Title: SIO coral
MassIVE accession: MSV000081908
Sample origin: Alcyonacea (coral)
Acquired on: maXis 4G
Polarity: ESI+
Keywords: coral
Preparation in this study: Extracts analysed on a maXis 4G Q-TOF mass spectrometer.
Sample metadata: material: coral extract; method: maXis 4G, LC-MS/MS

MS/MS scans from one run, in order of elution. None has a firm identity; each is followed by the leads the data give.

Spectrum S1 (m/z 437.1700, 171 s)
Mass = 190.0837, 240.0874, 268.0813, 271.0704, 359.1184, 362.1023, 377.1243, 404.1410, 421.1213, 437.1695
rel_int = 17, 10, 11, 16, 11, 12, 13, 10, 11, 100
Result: Ion formula probably C24H25N2O6+.

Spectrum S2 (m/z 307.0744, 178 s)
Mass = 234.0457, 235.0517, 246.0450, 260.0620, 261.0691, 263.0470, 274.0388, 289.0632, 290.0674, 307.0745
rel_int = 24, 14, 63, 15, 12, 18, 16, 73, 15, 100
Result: Likely formula C14H14N2O4S ([M+H]+, ion C14H15N2O4S+).
Peak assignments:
  234.0457 C11H10N2O2S+•
  235.0517 C11H11N2O2S+ loss of C3H4O2
  246.0450 C12H10N2O2S+•
  261.0691 C13H13N2O2S+ loss of CH2O2
  263.0470 C12H11N2O3S+ loss of C2H4O
  274.0388 C13H10N2O3S+•
  289.0632 C14H13N2O3S+ loss of H2O
  307.0745 C14H15N2O4S+ (precursor)

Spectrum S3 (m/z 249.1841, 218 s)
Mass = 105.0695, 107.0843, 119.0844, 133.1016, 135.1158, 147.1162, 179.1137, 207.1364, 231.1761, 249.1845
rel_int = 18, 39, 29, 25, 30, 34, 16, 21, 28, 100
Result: The ion is C16H25O2+.

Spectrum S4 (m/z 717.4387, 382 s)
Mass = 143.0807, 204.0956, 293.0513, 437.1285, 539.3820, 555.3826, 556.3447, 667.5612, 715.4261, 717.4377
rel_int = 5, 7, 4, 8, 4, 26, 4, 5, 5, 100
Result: Mass differences fit C6H10O5 to 555.3826. Fragments with one fitting formula: 143.0807 C6H11N2O2+. Formula: undetermined. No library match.

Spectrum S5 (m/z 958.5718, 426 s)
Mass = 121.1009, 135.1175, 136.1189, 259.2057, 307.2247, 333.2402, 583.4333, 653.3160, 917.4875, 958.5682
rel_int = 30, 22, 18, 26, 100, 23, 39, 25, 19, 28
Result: Ion formula probably C49H84NO17+.
Peak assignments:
  121.1009 C9H13+
  259.2057 C18H27O+
  307.2247 C19H31O3+
  333.2402 C21H33O3+
  583.4333 C37H59O5+
  653.3160 C33H49O13+
  958.5682 C49H84NO17+ (precursor)

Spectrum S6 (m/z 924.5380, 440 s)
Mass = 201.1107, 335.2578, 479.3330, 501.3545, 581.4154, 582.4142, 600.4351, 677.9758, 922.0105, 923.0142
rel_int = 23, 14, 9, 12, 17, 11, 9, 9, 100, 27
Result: Formula: undetermined. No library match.

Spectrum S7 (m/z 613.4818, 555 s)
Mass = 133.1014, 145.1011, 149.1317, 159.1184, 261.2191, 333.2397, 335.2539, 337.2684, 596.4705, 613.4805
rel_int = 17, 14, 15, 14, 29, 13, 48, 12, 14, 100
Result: Ion formula probably C39H65O5+.

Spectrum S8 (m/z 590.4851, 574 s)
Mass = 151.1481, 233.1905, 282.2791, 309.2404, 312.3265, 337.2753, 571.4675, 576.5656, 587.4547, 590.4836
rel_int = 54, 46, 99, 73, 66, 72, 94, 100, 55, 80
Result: Fragments with one fitting formula: 151.1481 C11H19+. Formula: undetermined. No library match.

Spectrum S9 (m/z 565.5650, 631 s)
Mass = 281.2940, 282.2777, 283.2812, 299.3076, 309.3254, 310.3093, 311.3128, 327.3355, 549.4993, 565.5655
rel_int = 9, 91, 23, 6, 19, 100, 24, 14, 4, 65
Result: Ion formula probably C36H73N2O2+. The call may need more than this one scan.
Candidates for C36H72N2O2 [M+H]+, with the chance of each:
  N-[2-(hexadecanoylamino)ethyl]octadecanamide, CCCCCCCCCCCCCCCCCC(=O)NCCNC(=O)CCCCCCCCCCCCCCC, p=11%
  CCCCCCCCCCCCCCCC(=O)NCCN(CC)C(=O)CCCCCCCCCCCCCCC (in silico), p=5%
  other, p=84%
Peak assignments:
  281.2940 C18H37N2+
  282.2777 C18H36NO+
  309.3254 C20H41N2+
  310.3093 C20H40NO+
  327.3355 C20H43N2O+
  565.5655 C36H73N2O2+ (precursor)

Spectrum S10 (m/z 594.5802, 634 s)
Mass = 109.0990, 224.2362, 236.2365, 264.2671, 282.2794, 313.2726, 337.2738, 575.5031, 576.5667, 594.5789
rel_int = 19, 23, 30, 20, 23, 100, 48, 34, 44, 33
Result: Ion formula probably C38H76NO3+. Class: Sphingolipids.
Peak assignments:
  224.2362 C15H30N+
  236.2365 C16H30N+
  264.2671 C18H34N+
  282.2794 C18H36NO+
  313.2726 C19H37O3+
  576.5667 C38H74NO2+ loss of H2O
  594.5789 C38H76NO3+ (precursor)

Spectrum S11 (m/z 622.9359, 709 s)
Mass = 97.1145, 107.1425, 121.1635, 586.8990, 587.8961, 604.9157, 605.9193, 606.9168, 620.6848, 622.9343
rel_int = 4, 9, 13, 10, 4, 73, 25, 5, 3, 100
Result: Likely inorganic or metal-containing ion.
